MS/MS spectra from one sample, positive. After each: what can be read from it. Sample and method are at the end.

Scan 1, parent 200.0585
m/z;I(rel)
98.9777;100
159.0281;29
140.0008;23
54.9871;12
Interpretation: Likely calcium adduct ion: CaC7H14NO3+. (p = 0.58). RT 69 s.

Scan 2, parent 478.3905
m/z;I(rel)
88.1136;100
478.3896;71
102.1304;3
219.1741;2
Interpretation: Ion formula probably C29H52NO4+. A better scan would help confirm this. RT 71 s.

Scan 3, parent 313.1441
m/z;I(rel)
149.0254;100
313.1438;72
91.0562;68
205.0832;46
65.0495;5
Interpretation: The ion is C19H21O4+. A better scan would help confirm this. Some main peaks are unassigned, so the spectrum may be mixed. RT 127 s.

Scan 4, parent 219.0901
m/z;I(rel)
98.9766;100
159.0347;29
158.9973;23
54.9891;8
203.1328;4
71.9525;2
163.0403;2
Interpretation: Reads as metal adduct ion. (p = 0.71). RT 131 s.

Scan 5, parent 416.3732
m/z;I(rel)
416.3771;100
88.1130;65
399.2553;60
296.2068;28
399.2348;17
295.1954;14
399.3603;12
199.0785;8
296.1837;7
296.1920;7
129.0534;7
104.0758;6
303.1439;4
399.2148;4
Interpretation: Ion formula probably C24H50NO4+. RT 133 s.

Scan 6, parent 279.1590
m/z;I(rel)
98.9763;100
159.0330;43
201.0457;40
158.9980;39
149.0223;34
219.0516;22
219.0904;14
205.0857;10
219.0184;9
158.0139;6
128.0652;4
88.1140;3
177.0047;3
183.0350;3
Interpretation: Likely calcium adduct ion: CaC10H27N2O4+. (p = 0.73). RT 137 s.

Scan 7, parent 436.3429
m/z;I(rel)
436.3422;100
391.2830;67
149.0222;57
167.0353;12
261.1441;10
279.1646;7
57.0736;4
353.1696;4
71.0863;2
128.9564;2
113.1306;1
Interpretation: Ion formula probably C26H46NO4+. A better scan would help confirm this. (p = 0.86). RT 138 s.
Fragment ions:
167.0353 C8H7O4+
391.2830 C24H39O4+
436.3422 C26H46NO4+ (precursor)

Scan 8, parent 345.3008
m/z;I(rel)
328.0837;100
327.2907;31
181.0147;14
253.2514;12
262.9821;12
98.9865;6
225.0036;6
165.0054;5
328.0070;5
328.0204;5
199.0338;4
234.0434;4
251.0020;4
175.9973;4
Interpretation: The ion is C20H41O4+. A better scan would help confirm this. Some main peaks are unassigned, so the spectrum may be mixed. RT 194 s.

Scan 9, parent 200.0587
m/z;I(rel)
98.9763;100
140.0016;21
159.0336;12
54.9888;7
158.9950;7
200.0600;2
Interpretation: Likely calcium adduct ion: CaC7H14NO3+. (p = 0.58). RT 255 s.

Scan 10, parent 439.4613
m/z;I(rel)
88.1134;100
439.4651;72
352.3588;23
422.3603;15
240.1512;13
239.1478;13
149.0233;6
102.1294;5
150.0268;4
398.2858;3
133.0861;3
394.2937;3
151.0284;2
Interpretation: Ion formula probably C28H59N2O+. A better scan would help confirm this. RT 288 s.

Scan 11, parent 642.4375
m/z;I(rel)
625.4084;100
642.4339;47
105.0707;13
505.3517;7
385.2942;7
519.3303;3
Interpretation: Ion formula probably C38H60NO7+. (p = 0.51). RT 293 s.
Structure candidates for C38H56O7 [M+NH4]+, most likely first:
CCCCCCCCCCCCCCCC(=O)OCC(O)C1OC(c2ccc(C)cc2)OC2COC(c3ccc(C)cc3)OC21 (in silico): 0.10
none of these: 0.90
Fragment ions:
105.0707 C8H9+
385.2942 C22H41O5+
505.3517 C30H49O6+
625.4084 C38H57O7+
642.4339 C38H60NO7+ (precursor)

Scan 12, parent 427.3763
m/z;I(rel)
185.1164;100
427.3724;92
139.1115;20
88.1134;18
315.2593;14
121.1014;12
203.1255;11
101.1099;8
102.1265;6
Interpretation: The ion is C26H51O4+. A better scan would help confirm this. RT 313 s.

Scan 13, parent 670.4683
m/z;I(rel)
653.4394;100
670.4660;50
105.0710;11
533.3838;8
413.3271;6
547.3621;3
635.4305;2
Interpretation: [M+NH4]+ of C40H60O7; a weak lead is CCCCCCCCCCCCCCCCCC(=O)OCC(O)C1OC(c2ccc(C)cc2)OC2COC(c3ccc(C)cc3)OC21 or something close to it. (p = 0.59). RT 340 s.
Structure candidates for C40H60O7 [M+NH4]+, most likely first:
CCCCCCCCCCCCCCCCCC(=O)OCC(O)C1OC(c2ccc(C)cc2)OC2COC(c3ccc(C)cc3)OC21: 0.59
none of these: 0.41
Fragment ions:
105.0710 C8H9+
413.3271 C24H45O5+
533.3838 C32H53O6+
653.4394 C40H61O7+
670.4660 C40H64NO7+ (precursor)

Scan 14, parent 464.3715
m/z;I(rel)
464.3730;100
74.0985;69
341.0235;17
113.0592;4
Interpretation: Ion formula probably C28H50NO4+. A better scan would help confirm this. RT 376 s.

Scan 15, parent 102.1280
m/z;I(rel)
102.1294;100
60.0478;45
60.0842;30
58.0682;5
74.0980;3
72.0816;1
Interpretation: Ion formula probably C6H16N+. RT 450 s.

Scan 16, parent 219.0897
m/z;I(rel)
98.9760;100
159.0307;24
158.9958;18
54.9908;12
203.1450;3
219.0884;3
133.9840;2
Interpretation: Reads as metal adduct ion. (p = 0.71). RT 453 s.

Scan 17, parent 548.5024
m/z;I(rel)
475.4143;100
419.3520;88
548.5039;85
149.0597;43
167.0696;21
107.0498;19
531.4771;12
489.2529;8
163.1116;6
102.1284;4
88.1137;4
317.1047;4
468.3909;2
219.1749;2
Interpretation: [M+NH4]+ of C35H62O3; probably Irganox 1076, CCCCCCCCCCCCCCCCCCOC(=O)CCc1cc(C(C)(C)C)c(O)c(C(C)(C)C)c1 or a near isomer. Class: Fatty Acyls. (p = 0.87). RT 714 s.
Structure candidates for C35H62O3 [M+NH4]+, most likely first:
Irganox 1076, CCCCCCCCCCCCCCCCCCOC(=O)CCc1cc(C(C)(C)C)c(O)c(C(C)(C)C)c1: 0.45
octadecyl 3-(2,3-ditert-butyl-4-hydroxyphenyl)propanoate, CCCCCCCCCCCCCCCCCCOC(=O)CCc1ccc(O)c(C(C)(C)C)c1C(C)(C)C: 0.03
none of these: 0.52
Fragment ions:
107.0498 C7H7O+
149.0597 C9H9O2+
163.1116 C11H15O+
167.0696 C9H11O3+
419.3520 C27H47O3+
475.4143 C31H55O3+
531.4771 C35H63O3+
548.5039 C35H66NO3+ (precursor)

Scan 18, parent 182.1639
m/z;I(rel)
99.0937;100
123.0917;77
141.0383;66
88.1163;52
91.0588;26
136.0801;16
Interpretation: Losses from the precursor: C3H9N to 123.0917. Fragments with one fitting formula: 123.0917 C7H11N2+. Formula: undetermined. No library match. RT 1076 s.

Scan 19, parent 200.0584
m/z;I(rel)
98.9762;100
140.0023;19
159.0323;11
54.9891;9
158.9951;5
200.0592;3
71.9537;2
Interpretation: Likely calcium adduct ion: CaC7H14NO3+. (p = 0.58). RT 1081 s.

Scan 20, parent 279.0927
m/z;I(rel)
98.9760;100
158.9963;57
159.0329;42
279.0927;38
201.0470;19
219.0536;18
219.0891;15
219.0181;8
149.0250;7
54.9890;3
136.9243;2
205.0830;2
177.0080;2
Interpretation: The ion is C18H16OP+. Some main peaks are unassigned, so the spectrum may be mixed. RT 1082 s.

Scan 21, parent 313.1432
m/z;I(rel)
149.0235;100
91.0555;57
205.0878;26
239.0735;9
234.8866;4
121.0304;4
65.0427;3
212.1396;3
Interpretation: [M+H]+ of C19H20O4; probably Benzyl butyl phthalate, CCCCOC(=O)c1ccccc1C(=O)OCc1ccccc1 or a near isomer. A better scan would help confirm this. (p = 0.80). RT 1083 s.
Structure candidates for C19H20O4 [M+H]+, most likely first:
Benzyl butyl phthalate, CCCCOC(=O)c1ccccc1C(=O)OCc1ccccc1: 0.80
none of these: 0.20
Fragment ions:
149.0235 C8H5O3+

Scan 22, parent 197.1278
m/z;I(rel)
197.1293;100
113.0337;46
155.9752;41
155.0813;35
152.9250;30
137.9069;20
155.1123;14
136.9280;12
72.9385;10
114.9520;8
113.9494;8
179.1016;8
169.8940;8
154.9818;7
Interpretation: Ion formula probably C10H17N2O2+. RT 1085 s.

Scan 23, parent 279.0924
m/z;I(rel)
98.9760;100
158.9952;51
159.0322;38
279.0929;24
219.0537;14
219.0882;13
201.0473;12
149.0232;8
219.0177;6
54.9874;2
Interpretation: Reads as metal adduct ion. (p = 0.62). RT 1108 s.

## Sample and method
Material: lipid standards
Method: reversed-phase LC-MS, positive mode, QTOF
Run type: standard
Data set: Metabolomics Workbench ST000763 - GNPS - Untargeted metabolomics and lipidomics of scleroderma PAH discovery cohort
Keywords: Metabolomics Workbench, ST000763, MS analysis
